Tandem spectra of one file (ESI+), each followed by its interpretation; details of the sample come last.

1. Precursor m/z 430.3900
90.9775 | 4; 151.0789 | 3; 311.2931 | 100 <C20H39O2+>; 312.2982 | 26; 313.2956 | 5; 430.3853 | 11 <C25H52NO4+ (precursor)>
Assignment: [M]+ of C25H52NO4; a weak lead is bis(2-hydroxyethyl)-methyl-(2-octadecanoyloxyethyl)azanium, CCCCCCCCCCCCCCCCCC(=O)OCC[N+](C)(CCO)CCO or something close to it. tR 8.1 min.
Candidates, with the chance of each: bis(2-hydroxyethyl)-methyl-(2-octadecanoyloxyethyl)azanium, CCCCCCCCCCCCCCCCCC(=O)OCC[N+](C)(CCO)CCO as [M]+ 0.62 | 2-(2-prop-2-enoxyethoxy)ethyl octadecanoate, C=CCOCCOCCOC(=O)CCCCCCCCCCCCCCCCC as [M+NH4]+ 0.04 | 2-[2-[2-(methylamino)ethoxy]ethoxy]ethyl octadecanoate, CCCCCCCCCCCCCCCCCC(=O)OCCOCCOCCNC as [M+H]+ 0.03 | none of these 0.31

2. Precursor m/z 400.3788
311.2932 | 100 <C20H39O2+>; 312.2983 | 22; 313.2934 | 2; 400.3825 | 7 <C24H50NO3+ (precursor)>
Assignment: [M]+ of C24H50NO3; a weak lead is 2-hydroxyethyl-dimethyl-(2-octadecanoyloxyethyl)azanium, CCCCCCCCCCCCCCCCCC(=O)OCC[N+](C)(C)CCO or something close to it. tR 8.3 min.
Candidates for C24H50NO3 [M]+, with the chance of each: 2-hydroxyethyl-dimethyl-(2-octadecanoyloxyethyl)azanium, CCCCCCCCCCCCCCCCCC(=O)OCC[N+](C)(C)CCO 0.59 | none of these 0.41

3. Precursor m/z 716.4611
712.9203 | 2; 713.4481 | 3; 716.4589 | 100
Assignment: Ion formula probably C34H70NO12S+. A better scan would help confirm this. tR 8.9 min.

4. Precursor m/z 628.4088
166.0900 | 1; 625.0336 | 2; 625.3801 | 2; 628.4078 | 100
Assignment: Ion formula probably C30H62NO10S+. A better scan would help confirm this. tR 8.9 min.

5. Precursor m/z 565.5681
184.8930 | 3; 209.0789 | 3; 237.1123 | 3; 281.2968 | 10 <C18H37N2+>; 282.2800 | 91 <C18H36NO+>; 283.2826 | 17; 298.3369 | 3; 299.3067 | 22 <C18H39N2O+>; 300.3116 | 6; 309.3259 | 20 <C20H41N2+>; 310.3100 | 100 <C20H40NO+>; 311.3133 | 18; 312.3166 | 5; 327.3382 | 34 <C20H43N2O+>; 328.3383 | 7; 563.3517 | 4; 563.4164 | 3; 565.5654 | 9 <C36H73N2O2+ (precursor)>
Assignment: Likely N-[2-(hexadecanoylamino)ethyl]octadecanamide, CCCCCCCCCCCCCCCCCC(=O)NCCNC(=O)CCCCCCCCCCCCCCC or a close isomer (C36H72N2O2, [M+H]+). tR 9.4 min.
Candidates for C36H72N2O2 [M+H]+, with the chance of each: N-[2-(hexadecanoylamino)ethyl]octadecanamide, CCCCCCCCCCCCCCCCCC(=O)NCCNC(=O)CCCCCCCCCCCCCCC 0.73 | none of these 0.27

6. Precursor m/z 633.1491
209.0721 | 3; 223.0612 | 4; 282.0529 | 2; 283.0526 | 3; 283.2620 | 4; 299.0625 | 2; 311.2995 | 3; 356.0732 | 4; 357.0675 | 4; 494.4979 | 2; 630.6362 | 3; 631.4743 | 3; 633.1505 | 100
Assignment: Reads as siloxane background ion. A better scan would help confirm this. tR 9.6 min.

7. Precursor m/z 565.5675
107.9681 | 4; 184.8872 | 10; 242.8466 | 5; 267.2705 | 7 <C18H35O+>; 281.2983 | 15; 282.2808 | 100 <C18H36NO+>; 283.2835 | 18; 284.8115 | 5; 299.3057 | 24 <C18H39N2O+>; 309.3249 | 13 <C20H41N2+>; 310.3112 | 55 <C20H40NO+>; 311.3130 | 15; 327.3371 | 17 <C20H43N2O+>; 346.7871 | 5; 563.3768 | 12
Assignment: Likely N-[2-(hexadecanoylamino)ethyl]octadecanamide, CCCCCCCCCCCCCCCCCC(=O)NCCNC(=O)CCCCCCCCCCCCCCC or a close isomer (C36H72N2O2, [M+H]+). tR 10.0 min.
Candidates for C36H72N2O2 [M+H]+, with the chance of each: N-[2-(hexadecanoylamino)ethyl]octadecanamide, CCCCCCCCCCCCCCCCCC(=O)NCCNC(=O)CCCCCCCCCCCCCCC 0.72 | none of these 0.28

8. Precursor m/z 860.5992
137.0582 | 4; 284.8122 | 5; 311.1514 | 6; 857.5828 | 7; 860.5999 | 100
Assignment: Ion formula probably C46H87NO11P+. A better scan would help confirm this. tR 10.2 min.

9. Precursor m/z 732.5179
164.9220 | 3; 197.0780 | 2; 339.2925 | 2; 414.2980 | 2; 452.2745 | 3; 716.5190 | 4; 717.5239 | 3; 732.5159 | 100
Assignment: Ion formula C44H71NNaO6+; adduct and structure open. Another ion of the same compound would help confirm this. tR 10.4 min.

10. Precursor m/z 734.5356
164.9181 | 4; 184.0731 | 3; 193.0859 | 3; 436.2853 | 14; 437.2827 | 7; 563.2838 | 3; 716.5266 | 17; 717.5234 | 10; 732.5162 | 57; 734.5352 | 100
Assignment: Ion formula probably C44H73NNaO6+. A better scan would help confirm this. tR 10.4 min.

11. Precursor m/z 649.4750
123.0398 | 5 <C2H7N2O4+>; 164.9186 | 5; 181.0836 | 6 <C8H14NaO3+>; 197.0753 | 4 <C5H13N2O6+>; 233.9344 | 5; 237.1083 | 7; 264.8511 | 6; 307.1921 | 4 <C18H27O4+>; 320.2172 | 6 <C17H31NNaO3+>; 407.2491 | 5 <C20H36N2NaO5+>; 508.5103 | 8 <C33H66NO2+>; 562.4527 | 10; 631.4578 | 4; 647.4570 | 11; 649.4773 | 100 <C35H66N2NaO7+ (precursor)>
Assignment: Ion formula probably C35H66N2NaO7+. Another ion of the same compound would help confirm this. tR 10.4 min.

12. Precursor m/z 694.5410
101.0611 | 5; 109.1022 | 5 <C8H13+>; 123.1167 | 4 <C9H15+>; 131.0838 | 5; 137.0570 | 5; 158.0816 | 11 <C7H12NO3+>; 185.1300 | 4; 190.8997 | 10; 197.0820 | 4 <C10H13O4+>; 201.1627 | 13 <C15H21+>; 202.1634 | 6; 212.1306 | 7; 215.1793 | 9 <C16H23+>; 229.1949 | 6 <C17H25+>; 238.1451 | 4 <C13H20NO3+>; 243.2130 | 4; 306.2103 | 5; 311.2933 | 6 <C20H39O2+>; 312.2924 | 6; 321.2538 | 17; 322.2618 | 6; 339.2687 | 28 <C24H35O+>; 340.2727 | 9; 414.2985 | 100 <C26H40NO3+>; 415.3045 | 20; 416.3088 | 8; 552.5317 | 8; 691.4713 | 7
Assignment: [M+H-H2O]+ of C44H73NO6; a weak lead is CCCCCC=CCC=CCCCCCCCC(=O)OC1CCC2(C)C(CCC3C2CC(O)C2(C)C(C(C)CCC(=O)NCC(=O)O)CCC32)C1 or something close to it. tR 10.4 min.
Candidates for C44H73NO6 [M+H-H2O]+, with the chance of each: CCCCCC=CCC=CCCCCCCCC(=O)OC1CCC2(C)C(CCC3C2CC(O)C2(C)C(C(C)CCC(=O)NCC(=O)O)CCC32)C1 0.54 | none of these 0.46

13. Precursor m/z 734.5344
164.9177 | 7; 209.0811 | 7 <C11H13O4+>; 313.2726 | 7 <C19H37O3+>; 355.2647 | 10 <C24H35O2+>; 357.2725 | 5; 436.2784 | 19; 438.2923 | 8; 716.5201 | 28 <C44H71NNaO5+>; 732.5139 | 30; 734.5312 | 100 <C44H73NNaO6+ (precursor)>
Assignment: Ion C44H73NNaO6+, likely [M+Na]+ of C44H73NO6; structure open. A better scan would help confirm this. tR 10.4 min.
Candidates for C44H73NO6 [M+Na]+, with the chance of each: CCCCCC=CCC=CCCCCCCCC(=O)OC1CCC2(C)C(CCC3C2CC(O)C2(C)C(C(C)CCC(=O)NCC(=O)O)CCC32)C1 0.28 | CCCCCC=CCC=CCCCCCCCC(=O)OC1CCC2(C)C(C1)CC(O)C1C2CCC2(C)C(C(C)CCC(=O)NCC(=O)O)CCC12 (in silico) 0.04 | none of these 0.68

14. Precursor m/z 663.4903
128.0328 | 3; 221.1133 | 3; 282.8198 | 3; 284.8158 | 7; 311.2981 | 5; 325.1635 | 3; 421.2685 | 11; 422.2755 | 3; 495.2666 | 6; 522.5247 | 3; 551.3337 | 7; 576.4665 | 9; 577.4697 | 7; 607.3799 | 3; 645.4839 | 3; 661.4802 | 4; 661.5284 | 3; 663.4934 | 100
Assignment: [M+Na]+ of C36H68N2O7; a weak lead is Topostin D (D640), CCCCCCCCCCCCCC(CC(=O)NCC(=O)NC(CO)C(=O)O)OC(=O)CCCCCCCCCCCC(C)C or something close to it. tR 10.6 min.

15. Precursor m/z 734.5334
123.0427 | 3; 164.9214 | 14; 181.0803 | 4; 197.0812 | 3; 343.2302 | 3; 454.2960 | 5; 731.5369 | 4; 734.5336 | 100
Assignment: Ion formula C44H73NNaO6+; adduct and structure open. Another ion of the same compound would help confirm this. tR 10.6 min.

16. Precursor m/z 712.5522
76.0390 | 4 <C2H6NO2+>; 158.0799 | 6; 159.1160 | 4; 161.1334 | 5 <C12H17+>; 175.1512 | 4; 184.8877 | 6; 201.1644 | 8 <C15H21+>; 202.1664 | 5; 211.1481 | 5 <C16H19+>; 215.1822 | 10; 225.1625 | 4 <C17H21+>; 229.1598 | 6 <C16H21O+>; 243.1742 | 6 <C17H23O+>; 251.1263 | 5 <C14H19O4+>; 252.1541 | 5; 321.2557 | 20 <C24H33+>; 322.2638 | 6; 332.2224 | 7 <C20H30NO3+>; 339.2684 | 36 <C24H35O+>; 340.2666 | 6; 414.3017 | 100 <C26H40NO3+>; 415.3032 | 35; 416.3055 | 7; 454.2975 | 8 <C28H40NO4+>; 455.2931 | 6; 709.1721 | 6; 709.4874 | 4; 710.5374 | 11
Assignment: [M+H]+ of C44H73NO6; a weak lead is CCCCCC=CCC=CCCCCCCCC(=O)OC1CCC2(C)C(CCC3C2CC(O)C2(C)C(C(C)CCC(=O)NCC(=O)O)CCC32)C1 or something close to it. Class: Steroids and steroid derivatives. A better scan would help confirm this. tR 10.6 min.
Candidates for C44H73NO6 [M+H]+, with the chance of each: CCCCCC=CCC=CCCCCCCCC(=O)OC1CCC2(C)C(CCC3C2CC(O)C2(C)C(C(C)CCC(=O)NCC(=O)O)CCC32)C1 0.54 | none of these 0.46

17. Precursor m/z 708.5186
123.0427 | 3 <C5H8NaO2+>; 145.1003 | 4 <C11H13+>; 147.1165 | 5 <C11H15+>; 187.1492 | 3 <C14H19+>; 201.1685 | 3; 209.0770 | 3 <C9H14NaO4+>; 227.1405 | 9 <C14H20NaO+>; 241.1551 | 3 <C15H22NaO+>; 245.1518 | 6; 267.1194 | 4 <C12H20NaO5+>; 309.2560 | 19; 310.2629 | 2; 319.2386 | 6; 329.1496 | 4; 337.2582 | 14 <C17H37O6+>; 355.2624 | 21; 371.1549 | 2; 412.2892 | 6; 430.2935 | 5; 493.2218 | 2; 690.7183 | 5; 708.5168 | 100 <C42H71NNaO6+ (precursor)>
Assignment: Ion C42H71NNaO6+, likely [M+Na]+ of C42H71NO6; structure open. Another ion of the same compound would help confirm this. tR 10.7 min.

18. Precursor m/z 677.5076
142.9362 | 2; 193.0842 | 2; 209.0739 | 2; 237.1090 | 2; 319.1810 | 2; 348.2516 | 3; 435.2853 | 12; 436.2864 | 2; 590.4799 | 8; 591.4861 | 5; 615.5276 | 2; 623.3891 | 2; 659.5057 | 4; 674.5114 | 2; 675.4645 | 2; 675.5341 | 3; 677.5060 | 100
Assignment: Ion C37H70N2NaO7+, likely [M+Na]+ of C37H70N2O7; structure open. tR 10.8 min.

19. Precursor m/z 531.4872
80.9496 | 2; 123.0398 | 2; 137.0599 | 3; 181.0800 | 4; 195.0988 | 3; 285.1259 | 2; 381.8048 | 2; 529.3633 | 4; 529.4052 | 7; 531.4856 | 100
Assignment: Ion formula C32H64N2NaO2+; adduct and structure open. Another ion of the same compound would help confirm this. tR 11.2 min.

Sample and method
Source: Homo sapiens
Instrument: maXis
Preparation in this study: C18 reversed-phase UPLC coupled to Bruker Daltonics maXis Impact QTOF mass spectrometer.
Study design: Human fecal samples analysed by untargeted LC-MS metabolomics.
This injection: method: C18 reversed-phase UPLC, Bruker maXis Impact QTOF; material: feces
Title: ONR - Human- QTOF
Repository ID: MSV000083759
